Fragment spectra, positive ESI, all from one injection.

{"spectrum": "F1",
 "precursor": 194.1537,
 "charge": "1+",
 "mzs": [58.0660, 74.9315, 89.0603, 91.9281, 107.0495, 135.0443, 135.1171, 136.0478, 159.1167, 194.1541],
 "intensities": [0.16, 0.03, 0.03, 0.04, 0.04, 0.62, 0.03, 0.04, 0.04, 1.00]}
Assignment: Ion C12H20NO+, likely [M+H]+ of C12H19NO; structure open. RT 1.5 min.

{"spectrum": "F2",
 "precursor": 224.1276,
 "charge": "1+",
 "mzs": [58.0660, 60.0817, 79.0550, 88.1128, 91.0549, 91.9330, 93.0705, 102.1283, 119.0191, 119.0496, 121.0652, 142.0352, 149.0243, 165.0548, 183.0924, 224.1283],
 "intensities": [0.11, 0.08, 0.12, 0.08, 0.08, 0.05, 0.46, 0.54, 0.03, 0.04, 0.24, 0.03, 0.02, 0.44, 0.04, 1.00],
 "ion": ["C3H8N+ (C9H10O3 lost)", "C3H10N+ (C9H8O3 lost)", "C6H7+ (C6H11NO3 lost)", "C5H14N+ (C7H4O3 lost)", "C7H7+ (C5H11NO3 lost)", "", "C7H9+ (C5H9NO3 lost)", "", "", "C8H7O+ (C4H11NO2 lost)", "C8H9O+ (C4H9NO2 lost)", "", "", "C9H9O3+ (C3H9N lost)", "", "C12H18NO3+ precursor"]}
Assignment: Ion formula C12H18NO3+; adduct and structure open. (p = 1.00). RT 1.6 min.

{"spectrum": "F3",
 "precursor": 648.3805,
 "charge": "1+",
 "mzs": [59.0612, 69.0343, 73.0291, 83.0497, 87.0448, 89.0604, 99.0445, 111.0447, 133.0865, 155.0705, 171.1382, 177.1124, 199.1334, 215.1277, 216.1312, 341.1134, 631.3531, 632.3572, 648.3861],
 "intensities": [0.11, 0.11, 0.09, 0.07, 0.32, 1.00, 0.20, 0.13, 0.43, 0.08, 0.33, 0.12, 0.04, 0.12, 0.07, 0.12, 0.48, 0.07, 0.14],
 "ion": ["", "C4H5O+", "C3H5O2+", "C5H7O+", "C4H7O2+", "C4H9O2+", "C5H7O2+", "C6H7O2+", "C6H13O3+", "C8H11O3+", "C10H19O2+", "C8H17O4+", "C11H19O3+", "C11H19O4+", "", "C15H19NO8+•", "C28H55O15+ (NH3 lost)", "", "C28H58NO15+ precursor"]}
Assignment: Ion C28H58NO15+, likely [M+NH4]+ of C28H54O15; structure open. A better scan would help confirm this. (p = 0.70). RT 1.8 min.
Possible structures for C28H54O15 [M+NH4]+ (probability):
  O=C(O)CCCCC(=O)OCCOCCOCCOCCOCCOCCOCCOCCOCCOCCOCCO, p=8%
  O=C(CCCCC(=O)OCCOCCOCCOCCOCCOCCO)OCCOCCOCCOCCOCCO (in silico), p=3%
  OCCOCCOCCOCCOCCOCCOC1COC2C(OCCOCCOCCOCCOCCO)COC12 (in silico), p=3%
  other, p=86%

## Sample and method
Organism or sample type: Homo sapiens
Mass spectrometer: Q-Exactive
Preparation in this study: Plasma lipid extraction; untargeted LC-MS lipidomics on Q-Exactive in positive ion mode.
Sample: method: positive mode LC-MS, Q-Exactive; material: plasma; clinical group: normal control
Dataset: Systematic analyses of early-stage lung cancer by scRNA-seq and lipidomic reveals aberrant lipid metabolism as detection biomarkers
